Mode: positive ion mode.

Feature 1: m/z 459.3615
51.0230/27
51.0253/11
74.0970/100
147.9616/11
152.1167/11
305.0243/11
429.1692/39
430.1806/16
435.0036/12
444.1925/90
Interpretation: Low-mass fragments fit 74.0970 C4H12N+, 51.0230 C4H3+. Formula: undetermined. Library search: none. Eluted at 729 s.

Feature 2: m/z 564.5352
55.0549/12 <C4H7+>
56.0501/5 <C3H6N+>
57.0706/12 <C4H9+>
60.0451/49 <C2H6NO+>
67.0549/22 <C5H7+>
69.0705/27 <C5H9+>
70.0658/5 <C4H8N+>
71.0862/6 <C5H11+>
79.0548/16 <C6H7+>
81.0704/29 <C6H9+>
83.0861/21 <C6H11+>
93.0704/21 <C7H9+>
95.0860/27 <C7H11+>
97.1016/15 <C7H13+>
107.0859/16 <C8H11+>
109.1016/12 <C8H13+>
111.1173/6 <C8H15+>
121.1014/26 <C9H13+>
123.1171/6 <C9H15+>
135.1170/18 <C10H15+>
149.1323/5 <C11H17+>
191.1796/6 <C14H23+>
226.2167/11 <C14H28NO+>
320.3311/32
338.3416/50
356.3520/4
528.5144/8 <C36H66NO+>
546.5244/100 <C36H68NO2+>
Interpretation: A weak lead: Cer 36:2;O2, C36H69NO3, [M+H]+. (p = 0.77). Eluted at 732 s.

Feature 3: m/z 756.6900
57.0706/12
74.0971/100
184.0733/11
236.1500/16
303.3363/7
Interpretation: Low-mass fragments fit 74.0971 C4H12N+, 57.0706 C4H9+. Formula: undetermined. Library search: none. Eluted at 736 s.

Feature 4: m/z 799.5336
57.0342/3 <C3H5O+>
57.0706/6 <C4H9+>
61.0291/8 <C2H5O2+>
67.0549/3 <C5H7+>
69.0341/5 <C4H5O+>
69.0705/2 <C5H9+>
71.0861/5 <C5H11+>
73.0290/7 <C3H5O2+>
81.0340/2 <C5H5O+>
81.0704/4 <C6H9+>
83.0860/3 <C6H11+>
85.0289/10 <C4H5O2+>
85.1017/3 <C6H13+>
91.0395/9 <C3H7O3+>
91.0545/2 <C7H7+>
95.0859/5 <C7H11+>
97.0288/8 <C5H5O2+>
99.0445/2 <C5H7O2+>
101.0238/3 <C4H5O3+>
109.1015/3 <C8H13+>
127.0391/4 <C6H7O3+>
185.0422/2 <C6H10NaO5+>
239.2368/2 <C16H31O+>
243.0838/4 <C9H16NaO6+>
313.2735/6
497.3083/44
543.2930/17 <C29H44NaO8+>
799.5327/100 <C45H76NaO10+ (precursor)>
Interpretation: C45H76NaO10+; most likely C45H76O10 as [M+Na]+. No structure assigned. (p = 0.71). Eluted at 739 s.

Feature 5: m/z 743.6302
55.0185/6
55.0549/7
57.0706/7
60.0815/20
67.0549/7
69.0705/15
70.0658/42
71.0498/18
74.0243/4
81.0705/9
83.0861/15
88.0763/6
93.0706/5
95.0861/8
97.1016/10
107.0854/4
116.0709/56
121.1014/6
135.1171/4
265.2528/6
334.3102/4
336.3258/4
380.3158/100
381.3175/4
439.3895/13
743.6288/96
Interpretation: Low-mass fragments fit 121.1014 C9H13+, 116.0709 C5H10NO2+, 97.1016 C7H13+, 95.0861 C7H11+, 88.0763 C4H10NO+, 83.0861 C6H11+, 81.0705 C6H9+, 71.0498 C4H7O+, 70.0658 C4H8N+, 69.0705 C5H9+, 67.0549 C5H7+, 60.0815 C3H10N+, 57.0706 C4H9+, 55.0549 C4H7+, 55.0185 C3H3O+. Possible markers: 70.0658 (proline immonium). Formula: undetermined. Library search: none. Eluted at 740 s.

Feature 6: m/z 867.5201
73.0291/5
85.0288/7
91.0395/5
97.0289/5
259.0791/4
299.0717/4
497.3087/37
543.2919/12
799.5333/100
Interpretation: Low-mass fragments fit 91.0395 C3H7O3+, 85.0288 C4H5O2+. Formula: undetermined. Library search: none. Eluted at 741 s.

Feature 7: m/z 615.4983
57.0706/66 <C4H9+>
67.0549/35 <C5H7+>
69.0706/21 <C5H9+>
71.0862/60 <C5H11+>
81.0704/49 <C6H9+>
83.0861/23 <C6H11+>
85.1018/37 <C6H13+>
91.0548/19 <C7H7+>
93.0704/21 <C7H9+>
95.0860/57 <C7H11+>
105.0703/21 <C8H9+>
109.1016/34 <C8H13+>
117.0702/24 <C9H9+>
119.0857/28 <C9H11+>
121.1015/22 <C9H13+>
131.0857/39 <C10H11+>
133.1014/23 <C10H13+>
145.1012/36 <C11H13+>
159.1169/32 <C12H15+>
161.1326/19 <C12H17+>
173.1326/34 <C13H17+>
175.1483/22 <C13H19+>
185.1321/19 <C14H17+>
187.1484/37 <C14H19+>
201.1638/63 <C15H21+>
267.2109/69 <C20H27+>
285.2215/87 <C20H29O+>
313.2737/100
Interpretation: Composition C39H67O5+; not identified further. (p = 0.99). Eluted at 741 s.

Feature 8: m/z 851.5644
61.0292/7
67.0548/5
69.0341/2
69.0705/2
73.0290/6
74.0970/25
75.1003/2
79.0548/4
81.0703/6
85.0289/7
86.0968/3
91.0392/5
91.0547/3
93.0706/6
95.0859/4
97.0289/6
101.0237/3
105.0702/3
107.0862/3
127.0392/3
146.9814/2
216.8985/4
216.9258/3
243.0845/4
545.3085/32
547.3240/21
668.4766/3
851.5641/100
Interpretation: Low-mass fragments fit 127.0392 C6H7O3+, 107.0862 C8H11+, 105.0702 C8H9+, 101.0237 C4H5O3+, 97.0289 C5H5O2+, 95.0859 C7H11+, 93.0706 C7H9+, 91.0547 C7H7+, 91.0392 C3H7O3+, 86.0968 C5H12N+, 85.0289 C4H5O2+, 81.0703 C6H9+, 79.0548 C6H7+, 74.0970 C4H12N+, 73.0290 C3H5O2+, 69.0705 C5H9+, 69.0341 C4H5O+, 67.0548 C5H7+. Formula: undetermined. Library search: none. Eluted at 746 s.

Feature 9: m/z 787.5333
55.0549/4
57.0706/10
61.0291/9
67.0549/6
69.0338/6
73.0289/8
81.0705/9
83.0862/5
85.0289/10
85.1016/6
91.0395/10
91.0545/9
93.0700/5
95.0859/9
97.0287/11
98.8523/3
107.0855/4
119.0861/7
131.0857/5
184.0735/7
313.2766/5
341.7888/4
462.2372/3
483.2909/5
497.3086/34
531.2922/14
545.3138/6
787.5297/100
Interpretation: Low-mass fragments fit 131.0857 C10H11+, 119.0861 C9H11+, 107.0855 C8H11+, 97.0287 C5H5O2+, 95.0859 C7H11+, 93.0700 C7H9+, 91.0545 C7H7+, 91.0395 C3H7O3+, 85.1016 C6H13+, 85.0289 C4H5O2+, 83.0862 C6H11+, 81.0705 C6H9+, 73.0289 C3H5O2+, 69.0338 C4H5O+, 67.0549 C5H7+, 61.0291 C2H5O2+, 55.0549 C4H7+. Possible markers: 91.0545 (benzyl or tropylium). Formula: undetermined. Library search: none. Eluted at 754 s.

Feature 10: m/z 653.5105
55.0551/6 <C4H7+>
57.0705/11 <C4H9+>
60.0451/23 <C2H6NO+>
69.0703/9 <C5H9+>
74.0968/7 <C4H12N+>
81.0702/14 <C6H9+>
83.0858/21 <C6H11+>
95.0859/14 <C7H11+>
97.1014/16 <C7H13+>
106.0503/50 <C3H8NO3+>
107.0861/6 <C8H11+>
109.1013/9 <C8H13+>
116.0341/14 <C4H6NO3+>
121.1012/8 <C9H13+>
123.1169/7 <C9H15+>
135.1169/12 <C10H15+>
137.1320/7 <C10H17+>
145.0609/100 <C5H9N2O3+>
163.0715/7 <C5H11N2O4+>
163.1495/6 <C12H19+>
233.2269/14 <C17H29+>
237.2218/7 <C16H29O+>
251.2375/17 <C17H31O+>
280.2646/31 <C18H34NO+>
308.2586/26 <C19H34NO2+>
326.2672/6
395.2900/18
413.3003/9
Interpretation: Tentatively CCCCCC=CCCCCCCCC(=O)OC(CCCCCCCC)CCCCCCCC(=O)NCC(=O)NC(CO)C(=O)O or a related isomer (C37H68N2O7, [M+H]+). Class: Carboxylic acids and derivatives. (p = 0.53). Eluted at 759 s.
Possible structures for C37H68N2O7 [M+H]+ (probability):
  30% CC(C)CCCCCCCC=CCCC(=O)OC(CCCCCCCCCCCC(C)C)CC(=O)NCC(=O)NC(CO)C(=O)O
  8% CCCCCC=CCCCCCCCC(=O)OC(CCCCCCCC)CCCCCCCC(=O)NCC(=O)NC(CO)C(=O)O
  62% none of these

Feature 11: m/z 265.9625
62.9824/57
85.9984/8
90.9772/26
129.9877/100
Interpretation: Reads as inorganic or metal-containing ion. (p = 0.80). Eluted at 760 s.

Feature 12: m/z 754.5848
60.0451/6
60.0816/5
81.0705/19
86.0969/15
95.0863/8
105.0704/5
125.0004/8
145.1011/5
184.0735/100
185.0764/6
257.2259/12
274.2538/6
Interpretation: Low-mass fragments fit 95.0863 C7H11+, 86.0969 C5H12N+, 81.0705 C6H9+, 60.0451 C2H6NO+. Formula: undetermined. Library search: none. Eluted at 761 s.

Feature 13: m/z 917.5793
421.2418/4
465.2290/36
477.2686/8
479.2432/14
480.2531/10
491.2064/15
503.2443/100
520.2462/6 <C29H34N3O6+>
521.2556/32
535.2678/6
537.2498/6 <C32H33N4O4+>
547.2337/26 <C30H33N3O7+•>
551.2645/4
552.2731/29 <C30H38N3O7+>
565.2450/61 <C33H33N4O5+>
579.2608/69 <C34H35N4O5+>
580.2642/7
606.2472/20 <C35H34N4O6+•>
607.2552/40 <C35H35N4O6+>
639.2816/39 <C36H39N4O7+>
799.5490/8
858.5538/5
885.5534/29 <C55H73N4O6+>
Interpretation: Ion formula probably C56H77N4O7+. (p = 0.54). Eluted at 763 s.
Possible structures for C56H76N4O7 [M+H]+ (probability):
  21% C=Cc1c(C)c2cc3nc(c4c5nc(cc6[nH]c(cc1[nH]2)c(C)c6CC)C(C)=C5C(=O)OC4(OC)C(=O)OC)C(CCC(=O)OCC=C(C)CCCC(C)CCCC(C)CCCC(C)C)C3C
  4% C=Cc1c2[nH]c(c1C)C=C1N=C(C(=C(O)C(=O)OC)C3=NC(=CC4=NC(=C2)C(C)=C4CC)C(C)=C3C(=O)OC)C(CCC(=O)OCC=C(C)CCCC(C)CCCC(C)CCCC(C)C)C1C
  75% none of these

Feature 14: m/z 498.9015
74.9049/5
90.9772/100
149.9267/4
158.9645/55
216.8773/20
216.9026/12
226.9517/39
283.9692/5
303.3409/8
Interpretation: Likely salt cluster ion: C7H3O10F6Na6+. (p = 0.96). Eluted at 763 s.

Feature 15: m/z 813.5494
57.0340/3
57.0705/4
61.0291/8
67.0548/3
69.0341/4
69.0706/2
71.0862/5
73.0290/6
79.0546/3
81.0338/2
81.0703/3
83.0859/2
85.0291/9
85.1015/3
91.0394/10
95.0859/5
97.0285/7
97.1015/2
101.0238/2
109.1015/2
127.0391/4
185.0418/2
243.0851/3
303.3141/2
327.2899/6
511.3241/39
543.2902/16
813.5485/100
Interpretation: Low-mass fragments fit 127.0391 C6H7O3+, 101.0238 C4H5O3+, 97.1015 C7H13+, 97.0285 C5H5O2+, 95.0859 C7H11+, 91.0394 C3H7O3+, 85.1015 C6H13+, 85.0291 C4H5O2+, 81.0703 C6H9+, 79.0546 C6H7+, 73.0290 C3H5O2+, 71.0862 C5H11+, 69.0706 C5H9+, 69.0341 C4H5O+, 67.0548 C5H7+, 61.0291 C2H5O2+, 57.0705 C4H9+, 57.0340 C3H5O+. Formula: undetermined. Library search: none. Eluted at 764 s.

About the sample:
Source given for the study: environmental samples
Mass spectrometer: Q Exactive HF
Preparation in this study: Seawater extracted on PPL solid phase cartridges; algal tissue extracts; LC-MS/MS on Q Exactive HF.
Setting: kelp forest site 1
Material: algal tissue extract
Project: Non-targeted Metabolomics from Kelp Forest Dissolved Organic Matter
Keywords: Dissolved Organic Matter, DOM, Metabolomics, Kelp, Algae
MassIVE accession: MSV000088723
